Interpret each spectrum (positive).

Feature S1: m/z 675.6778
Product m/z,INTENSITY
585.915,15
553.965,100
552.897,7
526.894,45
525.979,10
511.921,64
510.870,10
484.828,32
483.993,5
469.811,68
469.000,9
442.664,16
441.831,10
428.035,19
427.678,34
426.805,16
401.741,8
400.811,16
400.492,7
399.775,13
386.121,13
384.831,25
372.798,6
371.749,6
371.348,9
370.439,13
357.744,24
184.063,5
Reads as inorganic or metal-containing ion. Confidence 0.65. RT 45.0 min.

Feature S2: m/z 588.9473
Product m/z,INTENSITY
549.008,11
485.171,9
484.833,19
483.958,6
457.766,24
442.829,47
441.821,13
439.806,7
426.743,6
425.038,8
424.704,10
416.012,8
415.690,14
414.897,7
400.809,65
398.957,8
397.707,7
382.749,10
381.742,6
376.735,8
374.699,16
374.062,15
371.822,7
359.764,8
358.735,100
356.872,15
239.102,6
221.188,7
Reads as inorganic or metal-containing ion. Confidence 0.65. RT 45.0 min.

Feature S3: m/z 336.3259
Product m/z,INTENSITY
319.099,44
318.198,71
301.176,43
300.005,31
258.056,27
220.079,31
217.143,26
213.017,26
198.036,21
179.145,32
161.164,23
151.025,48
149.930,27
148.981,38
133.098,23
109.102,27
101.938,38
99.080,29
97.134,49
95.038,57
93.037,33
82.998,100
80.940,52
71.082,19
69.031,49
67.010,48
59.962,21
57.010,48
No formula scored well. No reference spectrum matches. RT 45.0 min.

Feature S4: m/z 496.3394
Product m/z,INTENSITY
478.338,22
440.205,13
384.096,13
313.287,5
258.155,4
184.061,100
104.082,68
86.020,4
The ion is C24H51NO7P+. This scan alone may not settle the call. RT 45.0 min.

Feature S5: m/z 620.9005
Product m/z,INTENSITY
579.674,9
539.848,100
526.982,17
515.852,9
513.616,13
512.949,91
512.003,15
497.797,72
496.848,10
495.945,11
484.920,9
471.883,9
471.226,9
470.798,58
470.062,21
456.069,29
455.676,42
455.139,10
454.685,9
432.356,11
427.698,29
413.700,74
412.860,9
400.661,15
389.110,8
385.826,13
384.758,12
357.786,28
Reads as inorganic or metal-containing ion. Confidence 0.65. RT 45.0 min.

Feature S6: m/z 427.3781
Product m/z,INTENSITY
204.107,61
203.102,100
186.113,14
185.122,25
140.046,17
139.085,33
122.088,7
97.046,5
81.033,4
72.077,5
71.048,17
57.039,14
Best ion formula, uncertain: C26H51O4+. Much of the strong signal is not assigned to this ion. RT 45.0 min.

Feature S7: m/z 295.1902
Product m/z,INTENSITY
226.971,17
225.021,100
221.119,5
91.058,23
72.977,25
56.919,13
Reads as siloxane background ion. This scan alone may not settle the call. Confidence 0.93. RT 45.0 min.

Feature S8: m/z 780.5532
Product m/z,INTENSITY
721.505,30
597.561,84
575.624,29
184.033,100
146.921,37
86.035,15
Probably PC 34:2, C42H80NO8P, as [M+Na]+. Another ion of the same compound would help confirm this. Confidence 0.79. RT 45.0 min.
Assigned peaks: 597.561 = C41H73O2+

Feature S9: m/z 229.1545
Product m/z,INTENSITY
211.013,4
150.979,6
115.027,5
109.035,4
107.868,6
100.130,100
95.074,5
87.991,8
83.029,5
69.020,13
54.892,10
Best ion formula, uncertain: C11H21N2O3+. This scan alone may not settle the call. Much of the strong signal is not assigned to this ion. RT 45.0 min.

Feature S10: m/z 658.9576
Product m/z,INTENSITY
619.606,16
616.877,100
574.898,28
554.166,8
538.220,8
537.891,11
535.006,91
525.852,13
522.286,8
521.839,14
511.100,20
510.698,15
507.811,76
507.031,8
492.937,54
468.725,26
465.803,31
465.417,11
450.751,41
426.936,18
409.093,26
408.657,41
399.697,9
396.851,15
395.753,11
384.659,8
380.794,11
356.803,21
Reads as inorganic or metal-containing ion. Confidence 0.65. RT 45.0 min.

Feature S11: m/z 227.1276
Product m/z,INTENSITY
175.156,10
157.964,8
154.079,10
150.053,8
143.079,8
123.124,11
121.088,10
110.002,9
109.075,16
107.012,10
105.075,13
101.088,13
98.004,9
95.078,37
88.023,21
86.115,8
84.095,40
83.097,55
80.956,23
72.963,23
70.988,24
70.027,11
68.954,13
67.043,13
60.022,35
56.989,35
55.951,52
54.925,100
The ion is C12H19O4+. This scan alone may not settle the call. Much of the strong signal is not assigned to this ion. RT 45.0 min.

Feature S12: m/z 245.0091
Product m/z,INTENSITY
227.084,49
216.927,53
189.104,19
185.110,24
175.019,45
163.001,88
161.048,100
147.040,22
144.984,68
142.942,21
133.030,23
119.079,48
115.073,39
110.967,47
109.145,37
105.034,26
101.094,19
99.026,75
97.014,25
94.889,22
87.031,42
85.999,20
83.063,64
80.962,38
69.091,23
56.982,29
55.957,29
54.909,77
No formula scored well. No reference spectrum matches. RT 45.0 min.

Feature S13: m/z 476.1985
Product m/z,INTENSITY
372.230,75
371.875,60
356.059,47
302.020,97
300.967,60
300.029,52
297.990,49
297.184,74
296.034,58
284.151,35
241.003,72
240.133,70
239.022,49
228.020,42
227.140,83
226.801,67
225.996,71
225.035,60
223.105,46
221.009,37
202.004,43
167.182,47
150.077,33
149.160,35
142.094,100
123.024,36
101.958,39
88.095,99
No formula scored well. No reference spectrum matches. RT 45.0 min.

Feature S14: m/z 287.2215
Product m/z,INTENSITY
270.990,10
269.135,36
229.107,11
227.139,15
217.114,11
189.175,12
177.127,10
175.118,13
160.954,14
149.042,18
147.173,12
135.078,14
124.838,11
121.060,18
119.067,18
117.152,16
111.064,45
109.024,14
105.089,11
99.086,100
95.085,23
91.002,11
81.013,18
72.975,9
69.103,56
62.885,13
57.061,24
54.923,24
Best ion formula, uncertain: C16H31O4+. Much of the strong signal is not assigned to this ion. RT 45.0 min.

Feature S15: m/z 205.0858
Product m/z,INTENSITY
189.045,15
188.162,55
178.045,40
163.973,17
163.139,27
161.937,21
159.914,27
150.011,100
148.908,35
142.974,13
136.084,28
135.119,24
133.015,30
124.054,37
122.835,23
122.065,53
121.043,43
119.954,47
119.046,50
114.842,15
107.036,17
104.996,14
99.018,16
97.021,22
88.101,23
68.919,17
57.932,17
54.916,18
No formula scored well. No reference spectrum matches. RT 45.0 min.

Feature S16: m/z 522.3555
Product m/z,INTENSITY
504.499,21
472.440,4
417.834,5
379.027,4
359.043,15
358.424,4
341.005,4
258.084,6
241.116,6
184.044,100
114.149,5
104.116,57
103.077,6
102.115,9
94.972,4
Best ion formula, uncertain: C26H53NO7P+. RT 45.0 min.

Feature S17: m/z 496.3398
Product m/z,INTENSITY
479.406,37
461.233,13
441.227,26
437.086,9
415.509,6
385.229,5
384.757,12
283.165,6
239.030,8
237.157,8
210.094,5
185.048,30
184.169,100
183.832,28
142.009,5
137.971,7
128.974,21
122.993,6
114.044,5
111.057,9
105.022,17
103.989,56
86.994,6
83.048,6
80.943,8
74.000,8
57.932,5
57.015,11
Best ion formula, uncertain: C24H51NO7P+. Confidence 0.66. RT 45.0 min.
Assigned peaks: 283.165 = C12H28O5P+; 239.030 = C7H12O7P+; 184.169 = C11H22NO+; 128.974 = C4H2O3P+; 83.048 = C5H7O+

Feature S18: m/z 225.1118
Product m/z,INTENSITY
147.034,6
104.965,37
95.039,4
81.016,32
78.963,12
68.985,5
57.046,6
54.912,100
The ion is C12H17O4+. This scan alone may not settle the call. Much of the strong signal is not assigned to this ion. RT 45.1 min.

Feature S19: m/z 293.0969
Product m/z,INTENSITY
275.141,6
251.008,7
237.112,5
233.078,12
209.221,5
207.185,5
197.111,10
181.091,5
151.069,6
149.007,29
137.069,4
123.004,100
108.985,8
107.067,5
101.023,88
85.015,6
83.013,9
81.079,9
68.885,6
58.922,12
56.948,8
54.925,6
No formula scored well. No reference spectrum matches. RT 45.1 min.

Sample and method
Source: Homo sapiens
Instrument: Orbitrap Eclipse
Preparation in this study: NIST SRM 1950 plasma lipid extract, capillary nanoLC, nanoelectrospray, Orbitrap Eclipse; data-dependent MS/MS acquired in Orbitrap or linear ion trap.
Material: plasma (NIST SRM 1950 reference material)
Method: MS/MS in quadrupole linear ion trap
Dataset: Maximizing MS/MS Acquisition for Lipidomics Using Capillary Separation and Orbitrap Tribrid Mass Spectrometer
